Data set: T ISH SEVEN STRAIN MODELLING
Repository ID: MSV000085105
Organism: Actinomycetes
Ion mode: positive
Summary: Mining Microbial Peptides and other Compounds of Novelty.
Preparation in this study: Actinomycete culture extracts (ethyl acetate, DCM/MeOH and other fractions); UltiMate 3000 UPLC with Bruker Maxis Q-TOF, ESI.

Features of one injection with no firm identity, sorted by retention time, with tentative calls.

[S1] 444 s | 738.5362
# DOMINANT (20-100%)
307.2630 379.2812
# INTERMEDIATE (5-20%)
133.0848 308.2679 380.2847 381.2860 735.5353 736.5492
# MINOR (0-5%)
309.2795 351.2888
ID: Tentatively CCCCCC=CCC=CCCCCCCCC(=O)OCCOCCOCCOCCOCCOCCOCCOCCOCCOCCO or a related isomer (C38H72O12, [M+NH4]+). This scan alone may not settle the call.
Candidates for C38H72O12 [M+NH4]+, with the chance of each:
- CCCCCC=CCC=CCCCCCCCC(=O)OCCOCCOCCOCCOCCOCCOCCOCCOCCOCCO: 0.67
- none of these: 0.33

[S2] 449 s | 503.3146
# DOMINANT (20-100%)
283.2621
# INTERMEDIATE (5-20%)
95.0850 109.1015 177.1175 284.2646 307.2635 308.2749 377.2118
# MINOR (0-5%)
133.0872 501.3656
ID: Small ions: 109.1015 C8H13+, 95.0850 C7H11+.

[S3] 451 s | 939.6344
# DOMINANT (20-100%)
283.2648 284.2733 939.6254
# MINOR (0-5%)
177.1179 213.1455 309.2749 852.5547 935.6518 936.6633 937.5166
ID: No confident match or formula.
